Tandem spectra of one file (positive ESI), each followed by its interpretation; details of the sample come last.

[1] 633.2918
151.0400	5	C8H7O3+
181.0494	17
343.1343	10	C23H19O3+
376.1653	19	C22H22N3O3+
377.1750	5
436.1951	12	C22H30NO8+
450.2015	39	C25H28N3O5+
451.2159	10
465.2244	22
491.2134	5
508.2082	100
509.2131	84	C29H33O8+
510.2193	23
633.2920	37	C34H41N4O8+ precursor
-> Ion formula probably C34H41N4O8+. Estimated probability 0.59. It comes off at 185 s.

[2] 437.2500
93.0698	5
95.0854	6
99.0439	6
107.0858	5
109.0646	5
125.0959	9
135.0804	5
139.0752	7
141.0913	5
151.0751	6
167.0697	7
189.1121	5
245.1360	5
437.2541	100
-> Tentative formulas, best first: C24H37O7+ (score 0.55, explains 100%); C19H37N2O9+ (score 0.18, explains 100%); C22H38NaO7+ (score 0.14, explains 100%). If right, neutral C24H36O7, [M+H]+. Assuming C24H37O7+: main product ions: 245.1360 C12H21O5+, 189.1121 C9H17O4+, 167.0697 C9H11O3+, 151.0751 C9H11O2+, 141.0913 C8H13O2+, 139.0752 C8H11O2+, 135.0804 C9H11O+, 109.0646 C7H9O+, 107.0858 C8H11+, 99.0439 C5H7O2+, 95.0854 C7H11+, 93.0698 C7H9+. It comes off at 189 s.

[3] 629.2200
137.0599	19	C8H9O2+
149.0617	10
151.0389	40	C8H7O3+
167.0703	30	C9H11O3+
179.0701	15	C10H11O3+
181.0496	100	C9H9O4+
182.0555	10
191.0702	25	C11H11O3+
207.0652	17	C11H11O4+
209.0806	24	C11H13O4+
210.0913	12
221.0838	10
233.0810	16	C13H13O4+
235.1000	12
-> C32H37O13+; most likely C32H36O13 as [M+H]+. No structure assigned. Class: Furanoid lignans. Estimated probability 0.82. It comes off at 200 s.

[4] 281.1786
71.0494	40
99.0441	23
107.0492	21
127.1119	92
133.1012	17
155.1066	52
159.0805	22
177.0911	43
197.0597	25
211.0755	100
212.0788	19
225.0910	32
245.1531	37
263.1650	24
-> Fragments with one fitting formula: 133.1012 C10H13+. It comes off at 202 s.

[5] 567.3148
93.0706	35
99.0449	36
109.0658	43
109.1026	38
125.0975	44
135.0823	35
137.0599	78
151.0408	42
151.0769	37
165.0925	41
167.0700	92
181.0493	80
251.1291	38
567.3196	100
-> Fragments with one fitting formula: 109.1026 C8H13+, 109.0658 C7H9O+, 93.0706 C7H9+. It comes off at 204 s.

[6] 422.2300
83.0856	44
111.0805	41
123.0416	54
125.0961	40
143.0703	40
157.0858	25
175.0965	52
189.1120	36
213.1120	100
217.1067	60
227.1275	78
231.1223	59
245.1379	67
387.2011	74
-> Fragments with one fitting formula: 83.0856 C6H11+. It comes off at 205 s.

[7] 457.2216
59.0495	30	C3H7O+
93.0700	27	C7H9+
95.0492	68	C6H7O+
95.0853	28	C7H11+
99.0441	41	C5H7O2+
107.0854	36	C8H11+
119.0857	26	C9H11+
121.1014	27
125.0961	47
127.0754	27	C7H11O2+
149.0959	34	C10H13O+
227.1792	100	C17H23+
228.1862	27
383.1675	25
-> Composition C26H33O7+; not identified further. This scan alone may not settle the call. Estimated probability 0.96. It comes off at 207 s.

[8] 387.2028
69.0701	44	C5H9+
83.0856	30	C6H11+
95.0854	27	C7H11+
97.0647	35	C6H9O+
97.1011	62	C7H13+
107.0854	32	C8H11+
125.0962	100
137.0598	41	C8H9O2+
143.0703	93	C7H11O3+
167.0703	61	C9H11O3+
189.1120	56	C9H17O4+
227.1274	47	C12H19O4+
337.1062	36
387.2074	42
-> C19H31O8+; most likely C19H30O8 as [M+H]+. No structure assigned. This scan alone may not settle the call. Estimated probability 0.72. It comes off at 208 s.

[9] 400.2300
93.0698	26	C7H9+
95.0855	28	C7H11+
99.0440	100	C5H7O2+
107.0855	26	C8H11+
123.0804	44
125.0598	28	C7H9O2+
125.0962	28
165.0909	46	C10H13O2+
167.0703	54	C9H11O3+
183.1015	58	C10H15O3+
217.0856	37	C13H13O3+
315.0851	33
330.1090	58
383.1555	26
-> Ion formula probably C20H34NO7+. This scan alone may not settle the call. Estimated probability 0.89. It comes off at 210 s.

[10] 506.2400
99.0441	11	C5H7O2+
107.0495	9	C7H7O+
107.0867	9	C8H11+
109.0650	9	C7H9O+
109.1013	12	C8H13+
125.0963	18
133.0651	9	C9H9O+
137.0600	15	C8H9O2+
161.0593	10	C10H9O2+
207.0682	9
227.1273	25	C12H19O4+
245.1376	16	C12H21O5+
309.1473	100	C20H21O3+
310.1507	26
-> C26H36NO9+; most likely C26H32O9 as [M+NH4]+. No structure assigned. Estimated probability 0.89. It comes off at 212 s.

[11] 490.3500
107.0857	16	C8H11+
123.0818	12
125.0977	15
149.0964	13	C10H13O+
161.1325	22	C12H17+
165.0909	13	C10H13O2+
227.1274	16	C12H19O4+
255.2101	22	C19H27+
273.2203	46	C19H29O+
383.2945	24	C26H39O2+
412.3201	28	C27H42NO2+
430.3315	100	C27H44NO3+
431.3348	36
490.3529	75	C29H48NO5+ precursor
-> C29H48NO5+; most likely C29H47NO5 as [M+H]+. No structure assigned. Class: Steroids and steroid derivatives. This scan alone may not settle the call. Estimated probability 0.81. It comes off at 216 s.

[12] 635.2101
107.0502	22	C7H7O+
107.0864	9	C8H11+
109.0652	11	C7H9O+
123.0818	17
125.0975	15
137.0613	9
151.0760	10	C9H11O2+
167.1092	8
181.0511	14	C9H9O4+
410.1411	18
425.1275	15
440.1432	100
441.1482	37
635.2094	85	C32H36NaO12+ precursor
-> C32H36NaO12+; most likely C32H36O12 as [M+Na]+. No structure assigned. Class: Furanoid lignans. This scan alone may not settle the call. Estimated probability 0.92. It comes off at 218 s.
Structure candidates for C32H36O12 [M+Na]+, most likely first: COc1cc(C(=O)C(CO)Oc2c(OC)cc(C3OCC4C(c5cc(OC)c(O)c(OC)c5)OCC34)cc2OC)ccc1O (in silico) 0.14; not listed 0.86

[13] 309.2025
81.0699	50	C6H9+
93.0697	51	C7H9+
95.0854	56	C7H11+
99.0440	96	C5H7O2+
99.0803	44	C6H11O+
107.0855	76	C8H11+
109.0648	44	C7H9O+
123.0804	57
125.0962	67
127.1117	48	C8H15O+
149.0963	44	C10H13O+
167.0699	54	C9H11O3+
205.1221	60	C13H17O2+
291.1942	100	C18H27O3+
-> Ion formula probably C18H29O4+. Estimated probability 0.80. It comes off at 219 s.

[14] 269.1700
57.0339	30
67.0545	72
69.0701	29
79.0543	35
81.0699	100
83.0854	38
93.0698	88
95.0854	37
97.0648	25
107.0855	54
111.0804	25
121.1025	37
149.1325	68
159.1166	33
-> Fragments with one fitting formula: 149.1325 C11H17+, 107.0855 C8H11+, 95.0854 C7H11+, 93.0698 C7H9+, 83.0854 C6H11+, 81.0699 C6H9+, 79.0543 C6H7+, 69.0701 C5H9+, 67.0545 C5H7+, 57.0339 C3H5O+. It comes off at 220 s.

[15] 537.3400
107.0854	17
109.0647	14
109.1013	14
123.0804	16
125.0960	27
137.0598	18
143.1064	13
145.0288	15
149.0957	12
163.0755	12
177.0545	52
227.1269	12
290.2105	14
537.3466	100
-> Fragments with one fitting formula: 109.1013 C8H13+, 107.0854 C8H11+. Tentative formulas, best first: C30H49O8+ (score 0.30, explains 92%); C28H50NaO8+ (score 0.09, explains 92%). It comes off at 226 s.

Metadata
Source: Homo sapiens
Acquired on: Q Exactive
Preparation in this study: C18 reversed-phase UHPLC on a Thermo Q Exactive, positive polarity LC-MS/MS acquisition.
Method: C18 RP-UHPLC, positive mode, Q Exactive
Material: feces
Title: ONR HumanStudy
MassIVE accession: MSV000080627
